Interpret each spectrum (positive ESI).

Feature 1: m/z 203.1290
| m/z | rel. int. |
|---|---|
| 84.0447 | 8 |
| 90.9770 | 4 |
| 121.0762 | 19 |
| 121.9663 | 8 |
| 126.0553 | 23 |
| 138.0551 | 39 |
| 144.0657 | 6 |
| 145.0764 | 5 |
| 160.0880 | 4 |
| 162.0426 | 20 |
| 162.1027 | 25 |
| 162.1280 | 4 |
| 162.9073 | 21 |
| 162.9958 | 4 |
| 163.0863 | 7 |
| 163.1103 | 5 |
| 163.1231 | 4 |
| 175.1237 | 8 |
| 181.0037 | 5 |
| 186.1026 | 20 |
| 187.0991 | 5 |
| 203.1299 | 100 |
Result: Ion formula probably C11H15N4+. This scan alone may not settle the call. Observed at 489 s.

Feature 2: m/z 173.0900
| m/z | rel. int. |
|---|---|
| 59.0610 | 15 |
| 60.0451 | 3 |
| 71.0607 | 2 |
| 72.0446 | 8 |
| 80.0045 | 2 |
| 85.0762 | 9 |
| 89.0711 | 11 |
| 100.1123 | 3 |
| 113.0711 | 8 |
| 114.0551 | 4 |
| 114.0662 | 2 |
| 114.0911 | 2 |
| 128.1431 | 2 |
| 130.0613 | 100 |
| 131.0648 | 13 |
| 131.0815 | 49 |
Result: Likely formula C7H12N2O3 ([M+H]+, ion C7H13N2O3+). Observed at 488 s.

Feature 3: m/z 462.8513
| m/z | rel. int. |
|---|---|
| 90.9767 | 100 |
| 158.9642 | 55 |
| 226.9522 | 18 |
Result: Probably not a sample metabolite as such: salt cluster ion, C4H8O10Cl2Na6K+. Observed at 488 s.

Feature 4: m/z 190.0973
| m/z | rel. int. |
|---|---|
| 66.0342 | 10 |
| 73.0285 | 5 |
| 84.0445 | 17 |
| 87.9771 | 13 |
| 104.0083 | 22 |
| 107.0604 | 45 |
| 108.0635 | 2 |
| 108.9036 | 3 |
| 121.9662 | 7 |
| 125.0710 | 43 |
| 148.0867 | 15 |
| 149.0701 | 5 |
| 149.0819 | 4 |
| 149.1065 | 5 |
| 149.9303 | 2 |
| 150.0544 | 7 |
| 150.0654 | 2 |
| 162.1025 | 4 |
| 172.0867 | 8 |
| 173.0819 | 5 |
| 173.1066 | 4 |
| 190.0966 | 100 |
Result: Ion formula probably C10H12N3O+. Observed at 489 s.
Peaks:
- 190.0966: precursor
- 172.0867: C10H10N3+ (H2O lost)
- 162.1025: C9H12N3+ (CO lost)
- 150.0654: C7H8N3O+ (C3H4 lost)
- 149.0701: C8H9N2O+ (C2H3N lost)
- 148.0867: C8H10N3+ (C2H2O lost)
- 125.0710: C6H9N2O+ (C4H3N lost)
- 107.0604: C6H7N2+ (C4H5NO lost)
- 84.0445: C4H6NO+
- 66.0342: C4H4N+
Structure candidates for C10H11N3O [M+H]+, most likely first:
- Cc1cc(C)n2c(=O)cc(C)nc2n1 (in silico): 11%
- not listed: 89%

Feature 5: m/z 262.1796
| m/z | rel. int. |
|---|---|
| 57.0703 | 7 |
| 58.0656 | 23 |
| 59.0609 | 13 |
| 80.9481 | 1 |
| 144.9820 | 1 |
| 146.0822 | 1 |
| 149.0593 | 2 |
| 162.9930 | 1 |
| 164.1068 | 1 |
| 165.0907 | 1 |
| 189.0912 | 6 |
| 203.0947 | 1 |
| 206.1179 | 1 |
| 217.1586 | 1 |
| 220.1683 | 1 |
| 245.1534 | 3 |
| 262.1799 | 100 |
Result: Likely formula C16H23NO2 ([M+H]+, ion C16H24NO2+). This scan alone may not settle the call. Observed at 490 s.
Peaks:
- 262.1799: precursor
- 245.1534: C16H21O2+ (NH3 lost)
- 217.1586: C15H21O+ (CH3NO lost)
- 189.0912: C12H13O2+ (C4H11N lost)
- 149.0593: C9H9O2+
- 58.0656: C3H8N+
- 57.0703: C4H9+

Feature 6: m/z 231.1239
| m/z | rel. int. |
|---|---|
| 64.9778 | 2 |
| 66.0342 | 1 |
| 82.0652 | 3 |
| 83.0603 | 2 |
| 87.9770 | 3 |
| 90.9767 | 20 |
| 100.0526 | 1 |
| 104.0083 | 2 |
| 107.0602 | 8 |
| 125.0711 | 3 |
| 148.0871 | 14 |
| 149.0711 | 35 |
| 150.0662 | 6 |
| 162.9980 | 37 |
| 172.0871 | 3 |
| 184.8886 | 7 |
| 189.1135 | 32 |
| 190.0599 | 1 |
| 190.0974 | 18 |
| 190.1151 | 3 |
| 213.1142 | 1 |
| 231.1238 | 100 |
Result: Composition C12H15N4O+; not identified further. This scan alone may not settle the call. Observed at 489 s.
Peaks:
- 231.1238: precursor
- 213.1142: C12H13N4+ (H2O lost)
- 190.0974: C10H12N3O+ (C2H3N lost)
- 189.1135: C10H13N4+ (C2H2O lost)
- 172.0871: C10H10N3+ (C2H5NO lost)
- 150.0662: C7H8N3O+ (C5H7N lost)
- 149.0711: C8H9N2O+ (C4H6N2 lost)
- 148.0871: C8H10N3+ (C4H5NO lost)
- 125.0711: C6H9N2O+
- 107.0602: C6H7N2+
- 83.0603: C4H7N2+
- 82.0652: C5H8N+

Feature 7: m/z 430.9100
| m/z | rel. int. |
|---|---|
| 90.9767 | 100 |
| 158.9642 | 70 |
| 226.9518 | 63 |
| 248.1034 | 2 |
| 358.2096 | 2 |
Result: Likely inorganic or metal-containing ion. Observed at 489 s.

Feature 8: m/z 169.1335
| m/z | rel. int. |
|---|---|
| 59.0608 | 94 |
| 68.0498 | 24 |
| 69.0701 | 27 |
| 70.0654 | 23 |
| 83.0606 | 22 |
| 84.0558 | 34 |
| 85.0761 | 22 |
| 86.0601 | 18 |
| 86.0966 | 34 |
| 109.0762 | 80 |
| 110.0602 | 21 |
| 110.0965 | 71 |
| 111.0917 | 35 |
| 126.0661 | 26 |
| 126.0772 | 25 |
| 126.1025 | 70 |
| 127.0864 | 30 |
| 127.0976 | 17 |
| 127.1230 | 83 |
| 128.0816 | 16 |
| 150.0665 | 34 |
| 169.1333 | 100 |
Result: Likely formula C9H16N2O ([M+H]+, ion C9H17N2O+). Observed at 490 s.
Peaks:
- 169.1333: precursor
- 127.1230: C7H15N2+ (C2H2O lost)
- 127.0864: C6H11N2O+ (C3H6 lost)
- 111.0917: C6H11N2+ (C3H6O lost)
- 110.0965: C7H12N+ (C2H5NO lost)
- 110.0602: C6H8NO+ (C3H9N lost)
- 109.0762: C6H9N2+ (C3H8O lost)
- 86.0966: C5H12N+ (C4H5NO lost)
- 86.0601: C4H8NO+ (C5H9N lost)
- 85.0761: C4H9N2+ (C5H8O lost)
- 83.0606: C4H7N2+ (C5H10O lost)
- 70.0654: C4H8N+ (C5H9NO lost)
- 69.0701: C5H9+
- 68.0498: C4H6N+
- 59.0608: C2H7N2+

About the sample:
Source given for the study: environmental samples
Mass spectrometer: Q Exactive
Preparation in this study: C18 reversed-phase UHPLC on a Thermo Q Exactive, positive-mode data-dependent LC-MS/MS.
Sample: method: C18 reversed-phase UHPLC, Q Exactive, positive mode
Project: EMP 500 Metabolomics
Accession: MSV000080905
